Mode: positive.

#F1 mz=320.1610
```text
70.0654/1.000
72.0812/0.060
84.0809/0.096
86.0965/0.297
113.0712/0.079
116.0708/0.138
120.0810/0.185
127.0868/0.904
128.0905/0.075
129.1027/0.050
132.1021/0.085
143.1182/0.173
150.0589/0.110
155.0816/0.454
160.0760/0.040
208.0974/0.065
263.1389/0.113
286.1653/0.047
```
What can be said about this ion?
[M+H]+ of C16H21N3O4; a weak lead is Gly-Phe-Pro, NCC(=O)NC(Cc1ccccc1)C(=O)N1CCCC1C(=O)O or something close to it. Confidence 0.51. Eluted at 135 s.
Possible structures for C16H21N3O4 [M+H]+ (probability): 34% Gly-Phe-Pro, NCC(=O)NC(Cc1ccccc1)C(=O)N1CCCC1C(=O)O | 15% Gly-Pro-Phe, NCC(=O)N1CCCC1C(=O)NC(Cc1ccccc1)C(=O)O | 51% other

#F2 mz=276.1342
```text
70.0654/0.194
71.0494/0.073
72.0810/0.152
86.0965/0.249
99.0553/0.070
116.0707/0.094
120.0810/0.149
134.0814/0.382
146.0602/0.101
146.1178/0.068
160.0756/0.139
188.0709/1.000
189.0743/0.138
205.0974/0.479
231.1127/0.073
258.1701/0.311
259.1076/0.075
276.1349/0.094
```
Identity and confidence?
[M+H]+ of C14H17N3O3; probably Alanyl-tryptophan, CC(N)C(=O)NC(Cc1c[nH]c2ccccc12)C(=O)O or a near isomer. Class: Carboxylic acids and derivatives. Confidence 0.74. Eluted at 136 s.
Possible structures for C14H17N3O3 [M+H]+ (probability): 74% Alanyl-tryptophan, CC(N)C(=O)NC(Cc1c[nH]c2ccccc12)C(=O)O | 3% CC(N)C(=O)NC(Cc1cc2ccccc2[nH]1)C(=O)O | 23% other

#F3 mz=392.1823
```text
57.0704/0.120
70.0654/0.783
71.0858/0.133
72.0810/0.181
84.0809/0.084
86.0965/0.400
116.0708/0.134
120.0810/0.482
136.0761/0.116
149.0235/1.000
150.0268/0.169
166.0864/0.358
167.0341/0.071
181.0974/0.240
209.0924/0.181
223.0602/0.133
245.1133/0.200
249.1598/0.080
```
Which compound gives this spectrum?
[M+H]+ of C19H25N3O6; a weak lead is Glu-Phe-Pro, NC(CCC(=O)O)C(=O)NC(Cc1ccccc1)C(=O)N1CCCC1C(=O)O or something close to it. Confidence 0.62. Eluted at 136 s.
Possible structures for C19H25N3O6 [M+H]+ (probability): 62% Glu-Phe-Pro, NC(CCC(=O)O)C(=O)NC(Cc1ccccc1)C(=O)N1CCCC1C(=O)O | 38% other

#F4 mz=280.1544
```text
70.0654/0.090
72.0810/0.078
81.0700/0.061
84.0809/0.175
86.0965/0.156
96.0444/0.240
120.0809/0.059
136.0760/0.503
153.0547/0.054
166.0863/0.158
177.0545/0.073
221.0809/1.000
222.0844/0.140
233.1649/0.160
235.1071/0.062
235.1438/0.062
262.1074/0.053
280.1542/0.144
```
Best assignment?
C15H22NO4+; most likely C15H22NO4 as [M]+. No structure assigned. Confidence 0.82. Eluted at 137 s.
Possible structures for C15H22NO4 [M]+ (probability): 44% Feruloylcholine, COc1cc(C=CC(=O)OCC[N+](C)(C)C)ccc1O | 56% other

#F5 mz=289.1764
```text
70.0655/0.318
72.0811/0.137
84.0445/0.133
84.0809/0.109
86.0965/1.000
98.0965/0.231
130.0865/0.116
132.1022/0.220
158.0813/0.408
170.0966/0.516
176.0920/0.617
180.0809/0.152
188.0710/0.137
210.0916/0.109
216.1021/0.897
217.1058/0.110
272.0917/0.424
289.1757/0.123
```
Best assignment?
Tentative composition C13H25N2O5+. The call may need more than this one scan. Confidence 0.58. Eluted at 140 s.

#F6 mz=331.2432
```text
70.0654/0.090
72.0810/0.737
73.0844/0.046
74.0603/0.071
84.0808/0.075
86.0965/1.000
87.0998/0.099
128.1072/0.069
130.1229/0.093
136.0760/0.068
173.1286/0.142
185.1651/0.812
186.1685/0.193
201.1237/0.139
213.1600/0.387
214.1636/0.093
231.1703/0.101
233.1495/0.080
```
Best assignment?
Small ions: 173.1286 C8H17N2O2+, 130.1229 C7H16NO+, 128.1072 C7H14NO+, 86.0965 C5H12N+, 84.0808 C5H10N+, 74.0603 C3H8NO+, 72.0810 C4H10N+, 70.0654 C4H8N+. Commonly read as 86.0965 (leucine or isoleucine immonium), though other structures fit. Eluted at 141 s.

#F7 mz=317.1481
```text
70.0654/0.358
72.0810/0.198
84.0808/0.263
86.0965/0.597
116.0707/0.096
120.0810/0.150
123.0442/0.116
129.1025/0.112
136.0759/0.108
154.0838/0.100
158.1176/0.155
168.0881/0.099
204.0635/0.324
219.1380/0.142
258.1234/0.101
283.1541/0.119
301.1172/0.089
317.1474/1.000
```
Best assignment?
Tentative composition C15H22N2NaO4+. Another ion of the same compound would help confirm this. Confidence 0.52. Eluted at 145 s.

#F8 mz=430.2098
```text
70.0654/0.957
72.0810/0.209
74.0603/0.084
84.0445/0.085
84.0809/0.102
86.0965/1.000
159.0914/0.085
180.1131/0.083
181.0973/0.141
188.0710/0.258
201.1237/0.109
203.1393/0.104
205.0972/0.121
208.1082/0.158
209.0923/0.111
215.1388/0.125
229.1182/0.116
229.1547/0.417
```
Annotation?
Candidate ion formulas, none certain: C21H28N5O5+, score 0.17; C24H29N3NaO3+, score 0.09. Small ions: 159.0914 C10H11N2+, 86.0965 C5H12N+, 84.0809 C5H10N+, 84.0445 C4H6NO+, 74.0603 C3H8NO+, 72.0810 C4H10N+, 70.0654 C4H8N+. Commonly read as 86.0965 (leucine or isoleucine immonium), 70.0654 (proline immonium), though other structures fit. Eluted at 145 s.

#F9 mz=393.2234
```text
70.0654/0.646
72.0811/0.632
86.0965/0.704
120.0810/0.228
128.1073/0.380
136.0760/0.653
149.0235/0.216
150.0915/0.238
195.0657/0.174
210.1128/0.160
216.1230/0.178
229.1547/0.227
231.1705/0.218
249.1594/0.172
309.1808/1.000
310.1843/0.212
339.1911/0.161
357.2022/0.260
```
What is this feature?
C17H33N2O8+; most likely C17H32N2O8 as [M+H]+. No structure assigned. Class: Carboxylic acids and derivatives. Confidence 0.76. Eluted at 152 s.

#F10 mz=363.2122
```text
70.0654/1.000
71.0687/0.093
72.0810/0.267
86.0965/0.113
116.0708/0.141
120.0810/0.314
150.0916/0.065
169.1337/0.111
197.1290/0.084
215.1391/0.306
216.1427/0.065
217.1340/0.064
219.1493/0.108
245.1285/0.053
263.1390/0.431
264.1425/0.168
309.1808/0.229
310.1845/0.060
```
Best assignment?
Candidate ion formulas, none certain: C16H31N2O7+, score 0.32. Neutral losses: 3 H2O to 309.1808. Small ions: 169.1337 C9H17N2O+, 150.0916 C9H12NO+, 120.0810 C8H10N+, 116.0708 C5H10NO2+, 86.0965 C5H12N+, 72.0810 C4H10N+, 70.0654 C4H8N+. Commonly read as 120.0810 (phenylalanine immonium), 70.0654 (proline immonium), though other structures fit. Eluted at 153 s.

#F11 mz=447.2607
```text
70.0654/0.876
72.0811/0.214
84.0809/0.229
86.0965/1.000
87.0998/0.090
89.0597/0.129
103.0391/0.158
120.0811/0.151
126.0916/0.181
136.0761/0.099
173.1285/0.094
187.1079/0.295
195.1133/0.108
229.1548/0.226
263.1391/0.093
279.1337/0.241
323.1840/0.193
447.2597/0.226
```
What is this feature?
Candidate ion formulas, none certain: C23H35N4O5+, score 0.22. Small ions: 126.0916 C7H12NO+, 120.0811 C8H10N+, 103.0391 C4H7O3+, 89.0597 C4H9O2+, 86.0965 C5H12N+, 84.0809 C5H10N+, 72.0811 C4H10N+, 70.0654 C4H8N+. Commonly read as 120.0811 (phenylalanine immonium), 86.0965 (leucine or isoleucine immonium), 84.0809 (lysine or pipecolate immonium), though other structures fit. Eluted at 153 s.

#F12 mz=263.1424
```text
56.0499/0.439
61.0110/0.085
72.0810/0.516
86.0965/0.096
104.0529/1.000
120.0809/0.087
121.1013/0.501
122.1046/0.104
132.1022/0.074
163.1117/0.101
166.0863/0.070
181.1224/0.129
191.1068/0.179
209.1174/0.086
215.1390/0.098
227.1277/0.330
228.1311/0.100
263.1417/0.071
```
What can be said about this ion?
[M+H]+ of C11H22N2O3S; probably Met-Leu, CSCCC(N)C(=O)NC(CC(C)C)C(=O)O or a near isomer. Class: Carboxylic acids and derivatives. Confidence 0.78. Eluted at 158 s.
Possible structures for C11H22N2O3S [M+H]+ (probability): 26% methionylisoleucine, CCC(C)C(NC(=O)C(N)CCSC)C(=O)O | 7% Met-Leu, CSCCC(N)C(=O)NC(CC(C)C)C(=O)O | 67% other

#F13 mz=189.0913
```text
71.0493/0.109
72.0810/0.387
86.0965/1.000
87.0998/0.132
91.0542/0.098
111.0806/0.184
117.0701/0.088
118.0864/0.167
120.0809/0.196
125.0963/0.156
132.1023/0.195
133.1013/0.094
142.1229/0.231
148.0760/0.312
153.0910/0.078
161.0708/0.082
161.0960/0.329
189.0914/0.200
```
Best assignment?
Neutral losses: CO to 161.0960. Small ions: 142.1229 C8H16NO+, 125.0963 C8H13O+, 120.0809 C8H10N+, 111.0806 C7H11O+, 91.0542 C7H7+, 86.0965 C5H12N+, 72.0810 C4H10N+, 71.0493 C4H7O+. Commonly read as 120.0809 (phenylalanine immonium), 86.0965 (leucine or isoleucine immonium), though other structures fit. Eluted at 162 s.

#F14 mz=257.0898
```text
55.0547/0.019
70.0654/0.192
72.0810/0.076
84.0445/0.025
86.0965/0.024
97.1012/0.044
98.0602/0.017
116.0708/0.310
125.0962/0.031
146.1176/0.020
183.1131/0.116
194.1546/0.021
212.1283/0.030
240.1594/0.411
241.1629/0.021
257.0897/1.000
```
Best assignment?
Composition C12H14N2NaO3+; not identified further. Another ion of the same compound would help confirm this. Confidence 0.98. Eluted at 166 s.

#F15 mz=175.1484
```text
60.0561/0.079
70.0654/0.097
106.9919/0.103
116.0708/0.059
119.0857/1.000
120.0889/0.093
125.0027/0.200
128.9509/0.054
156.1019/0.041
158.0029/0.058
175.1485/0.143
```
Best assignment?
Tentative composition C13H19+. Possibly formed in the source. Confidence 0.76. Eluted at 170 s.

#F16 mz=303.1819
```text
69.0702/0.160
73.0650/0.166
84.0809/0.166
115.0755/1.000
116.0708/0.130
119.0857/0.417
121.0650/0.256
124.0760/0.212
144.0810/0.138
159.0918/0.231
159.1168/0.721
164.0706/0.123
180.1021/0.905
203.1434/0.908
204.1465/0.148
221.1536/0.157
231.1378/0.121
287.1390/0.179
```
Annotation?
Candidate ion formulas, none certain: C16H23N4O2+, score 0.52. Top candidate: [M+H]+ of C16H22N4O2. Small ions: 159.1168 C12H15+, 159.0918 C10H11N2+, 124.0760 C7H10NO+, 119.0857 C9H11+, 115.0755 C6H11O2+, 84.0809 C5H10N+, 73.0650 C4H9O+, 69.0702 C5H9+. Commonly read as 159.0918 (tryptophan immonium), 84.0809 (lysine or pipecolate immonium), though other structures fit. Eluted at 172 s.

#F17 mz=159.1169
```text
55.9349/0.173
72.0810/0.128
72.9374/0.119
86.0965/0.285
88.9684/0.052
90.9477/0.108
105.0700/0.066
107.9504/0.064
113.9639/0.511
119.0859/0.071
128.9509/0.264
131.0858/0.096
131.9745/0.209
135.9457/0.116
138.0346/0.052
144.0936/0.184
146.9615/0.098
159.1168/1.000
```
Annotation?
Neutral losses: C2H4 to 131.0858. Small ions: 131.0858 C10H11+, 119.0859 C9H11+, 105.0700 C8H9+. Eluted at 172 s.

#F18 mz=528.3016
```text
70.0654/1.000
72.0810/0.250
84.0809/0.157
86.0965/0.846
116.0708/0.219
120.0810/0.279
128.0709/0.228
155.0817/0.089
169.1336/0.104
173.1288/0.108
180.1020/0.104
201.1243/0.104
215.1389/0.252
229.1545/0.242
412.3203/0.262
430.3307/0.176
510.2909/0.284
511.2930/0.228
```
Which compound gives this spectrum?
Neutral losses: H2O to 510.2909. Small ions: 173.1288 C8H17N2O2+, 128.0709 C6H10NO2+, 120.0810 C8H10N+, 116.0708 C5H10NO2+, 86.0965 C5H12N+, 84.0809 C5H10N+, 72.0810 C4H10N+, 70.0654 C4H8N+. Commonly read as 120.0810 (phenylalanine immonium), 86.0965 (leucine or isoleucine immonium), 84.0809 (lysine or pipecolate immonium), though other structures fit. Eluted at 177 s.

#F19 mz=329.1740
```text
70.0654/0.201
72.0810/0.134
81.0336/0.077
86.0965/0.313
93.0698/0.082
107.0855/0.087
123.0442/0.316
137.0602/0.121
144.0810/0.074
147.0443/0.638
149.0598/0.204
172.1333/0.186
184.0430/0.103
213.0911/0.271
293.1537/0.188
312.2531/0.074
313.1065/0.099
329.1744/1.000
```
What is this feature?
Neutral losses: 2 H2O to 293.1537. Small ions: 172.1333 C9H18NO2+, 137.0602 C8H9O2+, 123.0442 C7H7O2+, 107.0855 C8H11+, 93.0698 C7H9+, 86.0965 C5H12N+, 72.0810 C4H10N+, 70.0654 C4H8N+. Commonly read as 86.0965 (leucine or isoleucine immonium), 70.0654 (proline immonium), though other structures fit. Eluted at 178 s.

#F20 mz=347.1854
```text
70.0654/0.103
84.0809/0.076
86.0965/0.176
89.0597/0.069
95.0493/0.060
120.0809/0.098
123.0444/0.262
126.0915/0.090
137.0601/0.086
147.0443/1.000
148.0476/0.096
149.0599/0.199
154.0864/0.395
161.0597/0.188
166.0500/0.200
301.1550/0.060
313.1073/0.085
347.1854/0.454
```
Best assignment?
Small ions: 154.0864 C8H12NO2+, 137.0601 C8H9O2+, 126.0915 C7H12NO+, 123.0444 C7H7O2+, 120.0809 C8H10N+, 86.0965 C5H12N+, 84.0809 C5H10N+, 70.0654 C4H8N+. Commonly read as 86.0965 (leucine or isoleucine immonium), though other structures fit. Eluted at 180 s.

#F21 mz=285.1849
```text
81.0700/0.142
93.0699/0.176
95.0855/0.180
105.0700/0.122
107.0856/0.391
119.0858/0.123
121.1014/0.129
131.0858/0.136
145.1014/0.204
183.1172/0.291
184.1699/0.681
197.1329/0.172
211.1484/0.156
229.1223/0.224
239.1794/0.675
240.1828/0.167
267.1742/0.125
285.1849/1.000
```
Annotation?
Composition C19H25O2+; not identified further. Confidence 1.00. Eluted at 188 s.

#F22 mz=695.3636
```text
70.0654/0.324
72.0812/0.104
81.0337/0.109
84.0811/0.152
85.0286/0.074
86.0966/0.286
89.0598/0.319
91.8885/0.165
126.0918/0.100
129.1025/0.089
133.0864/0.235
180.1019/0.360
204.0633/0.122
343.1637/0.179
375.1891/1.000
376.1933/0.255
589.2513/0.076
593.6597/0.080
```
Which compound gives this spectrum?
Small ions: 133.0864 C6H13O3+, 126.0918 C7H12NO+, 89.0598 C4H9O2+, 86.0966 C5H12N+, 84.0811 C5H10N+, 81.0337 C5H5O+, 72.0812 C4H10N+, 70.0654 C4H8N+. Commonly read as 133.0864 (polyethylene glycol unit), 89.0598 (polyethylene glycol unit), 86.0966 (leucine or isoleucine immonium), though other structures fit. Eluted at 201 s.

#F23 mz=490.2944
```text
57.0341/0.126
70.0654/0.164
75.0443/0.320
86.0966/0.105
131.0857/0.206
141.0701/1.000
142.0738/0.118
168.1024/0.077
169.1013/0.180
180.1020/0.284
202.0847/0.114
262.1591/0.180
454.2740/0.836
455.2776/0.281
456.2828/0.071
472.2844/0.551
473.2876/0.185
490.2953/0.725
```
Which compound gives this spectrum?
Neutral losses: H2O to 472.2844, 2 H2O to 454.2740. Small ions: 169.1013 C13H13+, 168.1024 C9H14NO2+, 141.0701 C11H9+, 131.0857 C10H11+, 86.0966 C5H12N+, 75.0443 C3H7O2+, 70.0654 C4H8N+, 57.0341 C3H5O+. Commonly read as 70.0654 (proline immonium), though other structures fit. Eluted at 201 s.

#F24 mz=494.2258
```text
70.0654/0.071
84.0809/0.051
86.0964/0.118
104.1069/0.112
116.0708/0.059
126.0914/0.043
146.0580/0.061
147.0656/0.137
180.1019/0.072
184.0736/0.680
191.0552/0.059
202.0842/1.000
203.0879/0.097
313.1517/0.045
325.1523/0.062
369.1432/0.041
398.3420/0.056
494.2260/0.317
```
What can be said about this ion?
Candidate ion formulas, none certain: C25H33N3NaO6+, score 0.08. Small ions: 147.0656 C6H11O4+, 116.0708 C5H10NO2+, 104.1069 C5H14NO+, 86.0964 C5H12N+, 84.0809 C5H10N+, 70.0654 C4H8N+. Eluted at 204 s.

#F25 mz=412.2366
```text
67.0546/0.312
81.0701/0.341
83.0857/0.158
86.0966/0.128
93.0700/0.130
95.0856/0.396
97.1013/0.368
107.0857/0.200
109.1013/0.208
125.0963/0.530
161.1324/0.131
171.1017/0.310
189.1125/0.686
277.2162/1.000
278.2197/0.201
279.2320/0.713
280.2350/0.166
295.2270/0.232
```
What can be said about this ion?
Tentative composition C18H38NO7S+. Confidence 0.72. Eluted at 206 s.
